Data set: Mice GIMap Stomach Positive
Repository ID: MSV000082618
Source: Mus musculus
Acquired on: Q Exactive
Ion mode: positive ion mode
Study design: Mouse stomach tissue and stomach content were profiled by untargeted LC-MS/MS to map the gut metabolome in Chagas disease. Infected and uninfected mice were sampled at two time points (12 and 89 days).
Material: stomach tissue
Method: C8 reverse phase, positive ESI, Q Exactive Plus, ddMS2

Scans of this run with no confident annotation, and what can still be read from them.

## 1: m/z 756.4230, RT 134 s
strong (>30%): 86.0962 [C5H12N+] 70.0651 [C4H8N+] 84.0442 [C4H6NO+] 387.2230
medium (5-30%): 101.0708 [C4H9N2O+] 370.2076 131.1176 [C6H15N2O+] 242.1494 [C11H20N3O3+] 167.0811 [C8H11N2O2+] 131.0813 [C5H11N2O2+] 83.0602 [C4H7N2+] 157.0969 [C7H13N2O2+] 60.0445 [C2H6NO+] 515.2817 [C22H39N6O8+]
Call: Likely formula C33H57N9O11 ([M+H]+, ion C33H58N9O11+). Likely class: Polypeptides.

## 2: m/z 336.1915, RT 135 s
strong (>30%): 72.0807 [C4H10N+] 143.1177 [C7H15N2O+] 171.1126 [C8H15N2O2+] 120.0806 [C8H10N+]
medium (5-30%): 86.0963 [C5H12N+] 166.0861 [C9H12NO2+] 70.0651 [C4H8N+]
weak (<5%): 55.0545 [C4H7+] 237.1231 56.0497 199.1802 104.0527 188.0704 84.0807
Call: Likely formula C17H25N3O4 ([M+H]+, ion C17H26N3O4+). Likely class: Polypeptides.
Structure candidates for C17H25N3O4 [M+H]+, most likely first: Ala-Val-Phe, CC(N)C(=O)NC(C(=O)NC(Cc1ccccc1)C(=O)O)C(C)C (0.24); Val-Ala-Phe, CC(NC(=O)C(N)C(C)C)C(=O)NC(Cc1ccccc1)C(=O)O (0.22); not listed (0.54)

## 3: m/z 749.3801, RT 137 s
strong (>30%): 70.0651 [C4H8N+] 72.0807 [C4H10N+] 435.2228
medium (5-30%): 141.1020 [C7H13N2O+] 169.0968 [C8H13N2O2+] 157.0968 [C7H13N2O2+] 120.0805 [C8H10N+] 86.0962 [C5H12N+] 74.0599 [C3H8NO+] 185.0918 [C8H13N2O3+] 166.0859 [C9H12NO2+] 267.1333 [C13H19N2O4+] 270.1443 [C12H20N3O4+] 129.1020 [C6H13N2O+]
Call: Likely formula C34H52N8O11 ([M+H]+, ion C34H53N8O11+). Likely class: Polypeptides.

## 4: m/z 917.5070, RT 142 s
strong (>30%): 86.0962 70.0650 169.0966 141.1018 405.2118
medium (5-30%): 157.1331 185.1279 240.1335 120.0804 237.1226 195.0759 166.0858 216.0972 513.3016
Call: Fragments with one fitting formula: 169.0966 C8H13N2O2+, 157.1331 C8H17N2O+, 141.1018 C7H13N2O+, 120.0804 C8H10N+, 86.0962 C5H12N+, 70.0650 C4H8N+. Often a marker: 86.0962 (leucine or isoleucine immonium), 70.0650 (proline immonium); isomers are possible.

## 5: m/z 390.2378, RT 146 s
strong (>30%): 86.0963 [C5H12N+] 217.1366 70.0651 [C4H8N+] 169.1332 [C9H17N2O+] 277.1555
medium (5-30%): 104.0527 245.1314 [C19H17+] 146.1173 [C7H16NO2+] 56.0497 [C3H6N+] 124.1119 [C8H14N+] 172.1151 61.0108 390.2365 [precursor] 120.0806 [C8H10N+]
Call: Likely formula C21H31N3O4 ([M+H]+, ion C21H32N3O4+). This scan alone may not settle the call.
Structure candidates for C21H31N3O4 [M+H]+, most likely first: COC(=O)C(Cc1ccccc1)NC(=O)C1CCCN1C(=O)C(N)CC(C)C (in silico) (0.18); not listed (0.82)

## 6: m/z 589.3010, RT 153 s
strong (>30%): 346.1907 [C22H24N3O+] 464.2170 [C26H30N3O5+] 589.3008 [precursor] 333.1830 [C21H23N3O+•] 343.1645 [C19H23N2O4+] 465.2247 [C26H31N3O5+•] 348.2063 [C22H26N3O+]
medium (5-30%): 406.2116 [C24H28N3O3+] 318.1598 [C20H20N3O+] 299.1385 [C17H19N2O3+] 211.1227 [C14H15N2+] 392.1961 [C23H26N3O3+] 332.1748 [C21H22N3O+] 405.2037
Call: Likely formula C33H40N4O6 ([M+H]+, ion C33H41N4O6+). Likely class: Tetrapyrroles and derivatives.
Structure candidates for C33H40N4O6 [M+H]+, most likely first: CC=C1C(=CC2=NC(=Cc3[nH]c(CC4NC(=O)C(CC)=C4C)c(C)c3CCC(=O)O)C(CCC(=O)O)=C2C)NC(=O)C1C (in silico) (0.10); not listed (0.90)

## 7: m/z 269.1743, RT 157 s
strong (>30%): 184.0994 81.0698 [C6H9+] 269.1744 [precursor] 67.0543 [C5H7+] 93.0698 [C7H9+] 149.1323 [C11H17+]
medium (5-30%): 79.0542 [C6H7+] 185.1073 107.0854 [C8H11+] 57.0337 [C3H5O+] 69.0699 [C5H9+] 95.0854 [C7H11+] 91.0541 [C7H7+] 159.1166 [C12H15+]
Call: The ion is C15H25O4+.

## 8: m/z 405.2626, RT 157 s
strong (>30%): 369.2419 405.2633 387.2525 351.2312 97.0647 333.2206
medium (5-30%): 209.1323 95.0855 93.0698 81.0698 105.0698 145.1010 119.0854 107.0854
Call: Losses from the precursor: H2O to 387.2525, 2 H2O to 369.2419, 3 H2O to 351.2312. Fragments with one fitting formula: 145.1010 C11H13+, 119.0854 C9H11+, 107.0854 C8H11+, 105.0698 C8H9+, 97.0647 C6H9O+, 95.0855 C7H11+, 93.0698 C7H9+, 81.0698 C6H9+.

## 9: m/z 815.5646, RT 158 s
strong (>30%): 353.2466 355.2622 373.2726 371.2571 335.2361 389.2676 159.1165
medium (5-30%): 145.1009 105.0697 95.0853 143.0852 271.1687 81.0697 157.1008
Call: Fragments with one fitting formula: 159.1165 C12H15+, 157.1008 C12H13+, 145.1009 C11H13+, 143.0852 C11H11+, 105.0697 C8H9+, 95.0853 C7H11+, 81.0697 C6H9+.

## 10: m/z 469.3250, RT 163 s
strong (>30%): 355.2626 [C24H35O2+] 344.1691 345.1757 373.2732 [C24H37O3+ loss of CH8N2O3] 136.0756 [C8H10NO+]
medium (5-30%): 164.0704 [C9H10NO2+] 343.1645 165.0738 286.1624 137.0791 81.0698 [C6H9+] 61.0398 107.0854 [C8H11+] 95.0854 [C7H11+]
Call: Likely formula C25H41NO6 ([M+NH4]+, ion C25H45N2O6+). This scan alone may not settle the call.
Structure candidates for C25H41NO6 [M+NH4]+, most likely first: CC(CCC(=O)O)C1CCC2C3C(O)CC4CC(OC(N)=O)CCC4(C)C3CC(O)C12C (in silico) (0.16); not listed (0.84)

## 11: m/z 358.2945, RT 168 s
strong (>30%): 86.0963 [C5H12N+] 81.0698 [C6H9+] 95.0854 [C7H11+] 67.0543 [C5H7+]
medium (5-30%): 109.1010 [C8H13+] 107.0854 [C8H11+] 93.0698 [C7H9+] 185.1647 72.0807 [C4H10N+] 85.0283 [C4H5O2+] 119.0853 [C9H11+] 121.1009 [C9H13+] 105.0697 [C8H9+] 135.1167 [C10H15+]
Call: Ion formula probably C20H40NO4+. This scan alone may not settle the call.

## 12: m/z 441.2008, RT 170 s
strong (>30%): 177.0542 [C10H9O3+ feruloyl acylium] 145.0281 [C9H5O2+] 265.1541 [C14H21N2O3+ (piece *NCCCCNC(=O)C=Cc1ccc(O)c(OC)c1)]
medium (5-30%): 117.0332 [C8H5O+] 149.0958 [C10H13O+] 370.2812 388.2917 149.0595 [C9H9O2+ (piece *C=Cc1ccc(O)c(OC)c1)] 441.1995 [precursor]
weak (<5%): 186.0547 [C11H8NO2+] 89.0383 [C7H5+] 165.0907 [C10H13O2+] 81.0697 95.0853
Call: Likely Diferuloyl putrescine, COc1cc(C=CC(=O)NCCCCNC(=O)C=Cc2ccc(O)c(OC)c2)ccc1O (C24H28N2O6, [M+H]+). Likely class: Cinnamic acids and derivatives.
Structure candidates for C24H28N2O6 [M+H]+, most likely first: Diferuloyl putrescine, COc1cc(C=CC(=O)NCCCCNC(=O)C=Cc2ccc(O)c(OC)c2)ccc1O (0.83); not listed (0.17)

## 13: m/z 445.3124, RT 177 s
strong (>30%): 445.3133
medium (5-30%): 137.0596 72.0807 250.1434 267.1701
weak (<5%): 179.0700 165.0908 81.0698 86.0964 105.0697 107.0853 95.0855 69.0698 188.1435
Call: The ion is C22H46NaO7+. Another ion of the same compound would help confirm this.

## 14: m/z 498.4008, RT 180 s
strong (>30%): 59.0493 [C3H7O+] 126.0218 104.1069
medium (5-30%): 462.2666 184.0732 [C9H12O4+•] 173.1535 [C10H21O2+] 86.0962 337.2519 57.0701 [C4H9+] 90.0548 185.0768 115.1115 [C7H15O+] 105.1102 124.9997
Call: The ion is C25H56NO8+. Likely class: Organooxygen compounds. This scan alone may not settle the call.

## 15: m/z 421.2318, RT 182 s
strong (>30%): 421.2311 [precursor]
medium (5-30%): 376.2587 146.9815 [C2H5NaO4P+] 321.1430 [C12H27NaO6P+] 221.0545 [C6H15NaO5P+]
weak (<5%): 57.0701 [C4H9+] 302.1867 95.0854 [C7H11+] 81.0697 [C6H9+] 155.0103 209.1287 135.0800 [C9H11O+] 203.0441 [C6H13NaO4P+] 107.0853 [C8H11+]
Call: The ion is C18H39NaO7P+. Likely class: Organic phosphoric acids and derivatives.

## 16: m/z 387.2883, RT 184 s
strong (>30%): 369.2783 [C25H37O2+ loss of H2O]
medium (5-30%): 387.2893 [precursor] 81.0698 [C6H9+] 95.0854 [C7H11+] 119.0853 [C9H11+] 105.0698 [C8H9+] 145.1011 [C11H13+] 159.1165 [C12H15+] 107.0854 [C8H11+] 337.2521 [C24H33O+ loss of CH6O2] 93.0698 [C7H9+] 55.0545 [C4H7+] 133.1010 [C10H13+] 199.1480 [C15H19+]
Call: [M+H-2H2O]+ of C25H42O5; probably COC(=O)CCC(C)C1CCC2C3C(O)C(O)C4CC(O)CCC4(C)C3CCC12C or a near isomer. Likely class: Steroids and steroid derivatives.
Structure candidates, most likely first: COC(=O)CCC(C)C1CCC2C3C(O)C(O)C4CC(O)CCC4(C)C3CCC12C as [M+H-2H2O]+ (0.22); COC(=O)CCC(C)C1CCC2C3C(O)CC4(O)CC(O)CCC4(C)C3CCC12C as [M+H-2H2O]+ (0.08); COC(=O)CCC(C)C1CCC2C3CC(=O)C4CC(O)CCC4(C)C3CCC12C as [M+H-H2O]+ (0.04); not listed (0.66)

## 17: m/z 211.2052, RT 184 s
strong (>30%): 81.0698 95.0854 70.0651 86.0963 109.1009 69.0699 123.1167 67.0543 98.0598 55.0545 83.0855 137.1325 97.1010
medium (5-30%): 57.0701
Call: Fragments with one fitting formula: 137.1325 C10H17+, 123.1167 C9H15+, 109.1009 C8H13+, 97.1010 C7H13+, 95.0854 C7H11+, 83.0855 C6H11+, 81.0698 C6H9+, 69.0699 C5H9+, 67.0543 C5H7+, 57.0701 C4H9+, 55.0545 C4H7+.

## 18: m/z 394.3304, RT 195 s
strong (>30%): 86.0963 [C5H12N+] 132.1018 [C6H14NO2+]
medium (5-30%): 67.0543 [C5H7+] 81.0698 [C6H9+] 95.0854 [C7H11+] 69.0698 [C5H9+] 394.3303 [precursor] 348.3261 [C23H42NO+ loss of CH2O2]
weak (<5%): 109.1007 [C8H13+] 93.0697 91.0539 105.0696 71.0855 107.0854
Call: A weak lead: FA 18:2 amide of leucine, C24H43NO3, [M+H]+.

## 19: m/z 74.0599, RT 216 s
strong (>30%): 74.0600 [precursor] 56.0497 [C3H6N+ loss of H2O]
medium (5-30%): 57.0337 [C3H5O+ loss of NH3] 57.0701
Call: [M+H]+ of C3H7NO; best candidate, uncertain: Aminoacetone, CC(=O)CN.
Structure candidates for C3H7NO [M+H]+, most likely first: Aminoacetone, CC(=O)CN (0.52); not listed (0.48)

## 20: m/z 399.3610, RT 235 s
strong (>30%): 399.3616 [precursor] 109.0647 [C7H9O+] 97.0647 [C6H9O+]
medium (5-30%): 81.0698 [C6H9+] 184.0732 123.0802 [C8H11O+] 95.0855 [C7H11+] 79.0542 [C6H7+] 264.2689 57.0702 [C4H9+] 83.0490 [C5H7O+] 381.3521 [C28H45+ loss of H2O] 109.1011 [C8H13+] 71.0855 [C5H11+]
Call: [M+H]+ of C28H46O; best candidate, uncertain: campest-4-en-3-one, CC(C)C(C)CCC(C)C1CCC2C3CCC4=CC(=O)CCC4(C)C3CCC12C. Likely class: Steroids and steroid derivatives.
Structure candidates for C28H46O [M+H]+, most likely first: campest-4-en-3-one, CC(C)C(C)CCC(C)C1CCC2C3CCC4=CC(=O)CCC4(C)C3CCC12C (0.68); CCC(C)CCCC(C)C1CCC2C3CCC4=CC(=O)CCC4(C)C3CCC12C (0.03); not listed (0.29)

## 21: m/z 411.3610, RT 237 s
strong (>30%): 411.3610 [precursor] 83.0854 [C6H11+] 109.0646 [C7H9O+] 97.0647 [C6H9O+] 55.0545 [C4H7+] 69.0699 [C5H9+]
medium (5-30%): 81.0699 [C6H9+] 57.0701 [C4H9+] 95.0853 [C7H11+] 97.1010 [C7H13+] 71.0854 [C5H11+]
weak (<5%): 107.0855 [C8H11+] 177.0547 121.1008
Call: [M+H]+ of C29H46O; best candidate, uncertain: Stigmasta-4,22-dien-3-one, CCC(C=CC(C)C1CCC2C3CCC4=CC(=O)CCC4(C)C3CCC12C)C(C)C. Likely class: Steroids and steroid derivatives.
Structure candidates for C29H46O [M+H]+, most likely first: Stigmasta-4,22-dien-3-one, CCC(C=CC(C)C1CCC2C3CCC4=CC(=O)CCC4(C)C3CCC12C)C(C)C (0.58); not listed (0.42)

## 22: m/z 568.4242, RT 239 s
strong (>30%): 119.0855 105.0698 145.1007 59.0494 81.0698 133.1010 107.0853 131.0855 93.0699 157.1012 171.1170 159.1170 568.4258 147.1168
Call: Fragments with one fitting formula: 171.1170 C13H15+, 159.1170 C12H15+, 157.1012 C12H13+, 147.1168 C11H15+, 145.1007 C11H13+, 133.1010 C10H13+, 131.0855 C10H11+, 119.0855 C9H11+, 107.0853 C8H11+, 105.0698 C8H9+, 93.0699 C7H9+, 81.0698 C6H9+, 59.0494 C3H7O+. Candidate ion formulas, none certain: C38H54N3O+ (score 0.09, explains 100%).

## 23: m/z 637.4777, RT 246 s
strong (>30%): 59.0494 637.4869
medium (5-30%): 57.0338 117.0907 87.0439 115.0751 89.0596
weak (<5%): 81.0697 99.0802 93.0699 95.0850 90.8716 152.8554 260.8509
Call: Fragments with one fitting formula: 117.0907 C6H13O2+, 115.0751 C6H11O2+, 89.0596 C4H9O2+, 87.0439 C4H7O2+, 59.0494 C3H7O+, 57.0338 C3H5O+.

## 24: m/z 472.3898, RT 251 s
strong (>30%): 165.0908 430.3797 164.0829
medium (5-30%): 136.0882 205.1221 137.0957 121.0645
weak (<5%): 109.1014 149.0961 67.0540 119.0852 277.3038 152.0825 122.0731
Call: Losses from the precursor: C2H2O to 430.3797. Fragments with one fitting formula: 137.0957 C9H13O+, 121.0645 C8H9O+. Candidate ion formulas, none certain: C27H55NO3P+ (score 0.21, explains 98%); C29H50N3O2+ (score 0.17, explains 98%).

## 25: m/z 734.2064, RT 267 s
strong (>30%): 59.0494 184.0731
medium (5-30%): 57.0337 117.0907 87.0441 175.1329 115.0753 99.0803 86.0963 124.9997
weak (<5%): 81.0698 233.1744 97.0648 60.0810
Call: Candidate ion formulas, none certain: C37H36NO15+ (score 0.55, explains 91%). Assuming C37H36NO15+: fragments: 175.1329 C9H19O3+, 117.0907 C6H13O2+, 115.0753 C6H11O2+, 99.0803 C6H11O+, 87.0441 C4H7O2+, 59.0494 C3H7O+, 57.0337 C3H5O+.

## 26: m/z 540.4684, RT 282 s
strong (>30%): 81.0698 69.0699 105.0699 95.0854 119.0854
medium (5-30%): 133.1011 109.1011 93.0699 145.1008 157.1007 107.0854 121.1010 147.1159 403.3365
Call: Fragments with one fitting formula: 157.1007 C12H13+, 145.1008 C11H13+, 133.1011 C10H13+, 121.1010 C9H13+, 119.0854 C9H11+, 109.1011 C8H13+, 107.0854 C8H11+, 105.0699 C8H9+, 95.0854 C7H11+, 93.0699 C7H9+, 81.0698 C6H9+, 69.0699 C5H9+.

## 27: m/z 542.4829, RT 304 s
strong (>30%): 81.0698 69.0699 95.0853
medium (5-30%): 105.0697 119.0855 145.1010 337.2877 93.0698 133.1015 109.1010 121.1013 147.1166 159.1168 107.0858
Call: Fragments with one fitting formula: 159.1168 C12H15+, 147.1166 C11H15+, 145.1010 C11H13+, 133.1015 C10H13+, 121.1013 C9H13+, 119.0855 C9H11+, 109.1010 C8H13+, 107.0858 C8H11+, 105.0697 C8H9+, 95.0853 C7H11+, 93.0698 C7H9+, 81.0698 C6H9+, 69.0699 C5H9+.

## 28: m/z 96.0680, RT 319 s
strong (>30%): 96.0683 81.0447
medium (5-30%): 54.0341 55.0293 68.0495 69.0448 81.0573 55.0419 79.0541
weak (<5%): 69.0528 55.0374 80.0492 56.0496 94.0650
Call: Fragments with one fitting formula: 81.0447 C4H5N2+, 80.0492 C5H6N+, 69.0448 C3H5N2+, 68.0495 C4H6N+, 56.0496 C3H6N+, 55.0293 C2H3N2+, 54.0341 C3H4N+.

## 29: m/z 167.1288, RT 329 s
strong (>30%): 125.0820 [C5H9N4+ loss of C3H6] 167.1290 [precursor] 84.9596
medium (5-30%): 109.0759 [C6H9N2+ loss of C2H6N2] 150.1023 [C8H12N3+ loss of NH3] 124.0868 [C6H10N3+ loss of C2H5N] 59.0606 [C2H7N2+] 126.1025 [C6H12N3+ loss of C2H3N] 56.0497 [C3H6N+] 111.0916 [C6H11N2+ loss of C2H4N2] 68.0495 [C4H6N+ loss of C4H9N3] 83.0603 [C4H7N2+ loss of C4H8N2] 70.0651 [C4H8N+ loss of C4H7N3] 85.0759 [C4H9N2+ loss of C4H6N2]
Call: Likely formula C8H14N4 ([M+H]+, ion C8H15N4+).
